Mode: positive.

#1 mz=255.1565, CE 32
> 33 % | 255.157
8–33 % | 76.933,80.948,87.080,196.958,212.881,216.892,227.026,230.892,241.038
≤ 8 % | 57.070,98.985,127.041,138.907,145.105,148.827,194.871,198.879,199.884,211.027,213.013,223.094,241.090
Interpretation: Fragments with one fitting formula: 87.080 C5H11O+, 57.070 C4H9+. Formula: undetermined. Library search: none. The spectrum may be mixed. RT 1039 s.

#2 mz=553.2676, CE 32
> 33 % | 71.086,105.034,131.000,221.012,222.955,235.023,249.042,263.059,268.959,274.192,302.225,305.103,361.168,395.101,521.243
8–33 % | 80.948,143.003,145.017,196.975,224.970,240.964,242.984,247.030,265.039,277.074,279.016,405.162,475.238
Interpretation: Fragments with one fitting formula: 71.086 C5H11+. Formula: undetermined. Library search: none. The spectrum may be mixed. RT 1039 s.

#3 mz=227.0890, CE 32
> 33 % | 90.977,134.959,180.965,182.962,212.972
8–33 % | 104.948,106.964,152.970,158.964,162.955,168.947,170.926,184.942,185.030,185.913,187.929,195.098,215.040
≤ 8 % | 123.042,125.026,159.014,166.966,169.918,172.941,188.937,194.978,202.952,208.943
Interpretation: Reads as inorganic or metal-containing ion. Confidence 0.80. The spectrum may be mixed. RT 1039 s.

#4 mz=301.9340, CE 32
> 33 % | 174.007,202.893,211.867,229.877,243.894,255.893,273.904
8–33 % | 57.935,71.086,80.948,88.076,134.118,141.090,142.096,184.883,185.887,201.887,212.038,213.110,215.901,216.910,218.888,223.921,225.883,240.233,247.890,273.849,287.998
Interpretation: Reads as inorganic or metal-containing ion. Confidence 0.80. The spectrum may be mixed. RT 1039 s.

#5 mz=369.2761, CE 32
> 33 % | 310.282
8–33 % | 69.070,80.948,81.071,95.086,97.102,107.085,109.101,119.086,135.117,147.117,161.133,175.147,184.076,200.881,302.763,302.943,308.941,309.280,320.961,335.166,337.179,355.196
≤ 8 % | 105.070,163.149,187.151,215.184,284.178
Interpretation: The ion is C23H38NaO2+. Another ion of the same compound would help confirm this. RT 1040 s.

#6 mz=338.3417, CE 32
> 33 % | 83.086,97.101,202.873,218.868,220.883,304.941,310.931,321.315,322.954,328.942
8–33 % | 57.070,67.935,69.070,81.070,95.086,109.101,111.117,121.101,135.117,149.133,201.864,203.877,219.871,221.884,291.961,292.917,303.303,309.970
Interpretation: Best ion formula, uncertain: C22H44NO+. Much of the strong signal is not assigned to this ion. The spectrum may be mixed. RT 1040 s.

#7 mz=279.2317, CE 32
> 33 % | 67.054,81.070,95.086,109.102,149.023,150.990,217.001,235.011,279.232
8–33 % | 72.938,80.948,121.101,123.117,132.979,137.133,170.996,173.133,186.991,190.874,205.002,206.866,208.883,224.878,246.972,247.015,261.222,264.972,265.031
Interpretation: The ion is C18H31O2+. Much of the strong signal is not assigned to this ion. The spectrum may be mixed. RT 1040 s.

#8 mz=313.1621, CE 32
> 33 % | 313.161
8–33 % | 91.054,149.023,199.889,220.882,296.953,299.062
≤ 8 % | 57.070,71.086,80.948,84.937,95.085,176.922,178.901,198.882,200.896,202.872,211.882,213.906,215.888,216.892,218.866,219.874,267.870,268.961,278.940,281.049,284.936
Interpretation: Fragments with one fitting formula: 91.054 C7H7+, 71.086 C5H11+, 57.070 C4H9+. Commonly read as 91.054 (benzyl or tropylium), though other structures fit. Formula: undetermined. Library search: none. The spectrum may be mixed. RT 1040 s.

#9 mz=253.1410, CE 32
> 33 % | 87.080 [C5H11O+],197.117 [C11H17O3+ loss of CH5NaO],253.143 [C12H22NaO4+ precursor]
8–33 % | 74.938,98.984,141.054,210.884,211.882,221.116 [C11H18NaO3+ loss of CH4O]
≤ 8 % | 57.070 [C4H9+],57.935,75.936,81.070 [C6H9+],85.065 [C5H9O+],90.977,92.948,99.080 [C6H11O+],163.007,175.006,179.107 [C11H15O2+ loss of CH7NaO2],193.874,194.887,196.915,197.156,197.922,221.013,228.895,239.024
Interpretation: Best ion formula, uncertain: C12H22NaO4+. This spectrum alone may not be enough to confirm it. Confidence 0.71. The spectrum may be mixed. RT 1040 s.

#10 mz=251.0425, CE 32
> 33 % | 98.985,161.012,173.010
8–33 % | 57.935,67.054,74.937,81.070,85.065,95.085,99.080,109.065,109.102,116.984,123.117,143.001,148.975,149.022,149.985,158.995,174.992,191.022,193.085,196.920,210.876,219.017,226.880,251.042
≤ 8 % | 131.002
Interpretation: Neutral losses: CH4O to 219.017. Fragments with one fitting formula: 85.065 C5H9O+, 67.054 C5H7+. Formula: undetermined. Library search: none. The spectrum may be mixed. RT 1040 s.

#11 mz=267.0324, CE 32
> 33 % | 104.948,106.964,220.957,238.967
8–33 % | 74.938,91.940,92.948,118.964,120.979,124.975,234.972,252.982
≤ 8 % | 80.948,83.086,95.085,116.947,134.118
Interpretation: Reads as inorganic or metal-containing ion. Confidence 0.80. The spectrum may be mixed. RT 1041 s.

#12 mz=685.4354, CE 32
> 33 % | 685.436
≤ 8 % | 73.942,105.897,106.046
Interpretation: The ion is C42H63NaO4P+. Another ion of the same compound would help confirm this. RT 1041 s.

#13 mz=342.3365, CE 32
> 33 % | 283.263 [C18H35O2+ loss of C3H9N],342.337 [C21H44NO2+ precursor]
Interpretation: [M]+ of C21H44NO2; a weak lead is hexadecanoylcholine, CCCCCCCCCCCCCCCC(=O)OCC[N+](C)(C)C or something close to it. Class: Organonitrogen compounds. Confidence 0.52. RT 1041 s.
Structure candidates for C21H44NO2 [M]+, most likely first: 41% hexadecanoylcholine, CCCCCCCCCCCCCCCC(=O)OCC[N+](C)(C)C; 59% not listed

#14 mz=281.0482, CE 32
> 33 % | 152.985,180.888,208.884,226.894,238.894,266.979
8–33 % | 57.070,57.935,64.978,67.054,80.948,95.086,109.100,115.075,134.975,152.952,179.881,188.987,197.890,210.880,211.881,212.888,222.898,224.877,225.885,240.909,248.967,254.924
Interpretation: Reads as inorganic or metal-containing ion. Confidence 0.80. RT 1042 s.

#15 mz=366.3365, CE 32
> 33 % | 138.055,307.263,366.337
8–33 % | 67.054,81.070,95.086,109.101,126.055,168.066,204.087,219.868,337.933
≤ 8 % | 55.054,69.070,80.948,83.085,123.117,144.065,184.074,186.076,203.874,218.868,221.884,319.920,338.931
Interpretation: Likely formula C23H44NO2 ([M]+, ion C23H44NO2+). RT 1042 s.

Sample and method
Organism or sample type: Homo sapiens
Acquired on: Thermo Q Exactive HF-X Orbitrap
Preparation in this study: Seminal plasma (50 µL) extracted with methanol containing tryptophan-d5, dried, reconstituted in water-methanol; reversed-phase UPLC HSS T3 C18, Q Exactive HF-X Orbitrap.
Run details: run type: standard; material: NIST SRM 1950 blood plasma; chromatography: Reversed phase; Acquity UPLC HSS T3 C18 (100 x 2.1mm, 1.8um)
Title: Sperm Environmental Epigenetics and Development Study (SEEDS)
